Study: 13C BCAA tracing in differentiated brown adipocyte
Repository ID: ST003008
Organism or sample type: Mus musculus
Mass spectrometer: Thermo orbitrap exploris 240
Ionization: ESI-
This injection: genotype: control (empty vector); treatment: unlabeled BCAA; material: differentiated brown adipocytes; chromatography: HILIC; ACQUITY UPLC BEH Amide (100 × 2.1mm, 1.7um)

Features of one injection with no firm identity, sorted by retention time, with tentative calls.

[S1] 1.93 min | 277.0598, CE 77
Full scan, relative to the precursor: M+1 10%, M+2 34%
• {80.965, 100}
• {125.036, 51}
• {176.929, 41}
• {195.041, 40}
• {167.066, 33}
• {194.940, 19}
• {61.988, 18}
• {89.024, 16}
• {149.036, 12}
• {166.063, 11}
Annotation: The ion is C10H14ClN2O5-. This ion alone may not settle the call.

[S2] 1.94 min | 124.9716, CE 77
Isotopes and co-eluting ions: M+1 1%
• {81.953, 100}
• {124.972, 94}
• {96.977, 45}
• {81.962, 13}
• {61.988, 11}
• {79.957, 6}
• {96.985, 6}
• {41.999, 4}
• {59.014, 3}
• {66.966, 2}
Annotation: Reads as inorganic or metal-containing ion.

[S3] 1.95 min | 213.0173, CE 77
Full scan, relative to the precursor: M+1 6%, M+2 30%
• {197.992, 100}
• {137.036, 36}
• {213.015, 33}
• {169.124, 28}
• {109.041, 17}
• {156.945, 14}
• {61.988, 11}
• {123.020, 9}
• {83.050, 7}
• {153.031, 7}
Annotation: Reads as inorganic or metal-containing ion. This scan alone may not settle the call.

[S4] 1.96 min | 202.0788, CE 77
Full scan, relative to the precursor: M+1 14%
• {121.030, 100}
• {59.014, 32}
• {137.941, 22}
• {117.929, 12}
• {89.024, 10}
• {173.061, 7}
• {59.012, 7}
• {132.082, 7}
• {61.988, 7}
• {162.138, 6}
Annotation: Formula: undetermined. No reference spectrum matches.

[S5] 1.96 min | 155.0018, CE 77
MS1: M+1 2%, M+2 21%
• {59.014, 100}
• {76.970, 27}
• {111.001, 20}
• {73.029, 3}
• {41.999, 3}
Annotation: [M+CH3COO]- of CH4O3S; best candidate, uncertain: Methanesulfonic acid, CS(=O)(=O)O. This ion alone may not settle the call.
Peaks:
- 59.014 C2H3O2-
- 76.970 CHO2S-

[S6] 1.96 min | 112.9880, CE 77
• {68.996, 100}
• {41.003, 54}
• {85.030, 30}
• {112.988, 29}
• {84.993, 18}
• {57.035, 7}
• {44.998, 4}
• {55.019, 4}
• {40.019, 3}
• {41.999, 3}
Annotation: Ion C4HO4-, likely [M-H]- of C4H2O4; structure open. The spectrum may be mixed.

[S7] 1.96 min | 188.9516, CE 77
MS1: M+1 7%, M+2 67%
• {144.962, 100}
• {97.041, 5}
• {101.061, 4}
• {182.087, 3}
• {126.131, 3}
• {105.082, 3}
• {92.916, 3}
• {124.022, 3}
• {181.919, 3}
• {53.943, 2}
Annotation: Ion C7H3Cl2O2-, likely [M-H]- of C7H4Cl2O2; structure open. This scan alone may not settle the call.
Candidates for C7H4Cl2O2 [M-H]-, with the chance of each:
- 2,4-Dichlorobenzoic acid, O=C(O)c1ccc(Cl)cc1Cl: 32%
- 2,6-dichlorobenzoic acid, O=C(O)c1c(Cl)cccc1Cl: 10%
- 2,5-dichlorobenzoic acid, O=C(O)c1cc(Cl)ccc1Cl: 4%
- 3,4-dichlorobenzoic acid, O=C(O)c1ccc(Cl)c(Cl)c1: 4%
- 2,3-dichlorobenzoic acid, O=C(O)c1cccc(Cl)c1Cl: 4%
- something else: 46%
Peaks:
- 144.962 C6H3Cl2-

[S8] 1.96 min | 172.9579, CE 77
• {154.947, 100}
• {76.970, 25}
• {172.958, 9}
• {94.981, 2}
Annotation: Reads as inorganic or metal-containing ion.
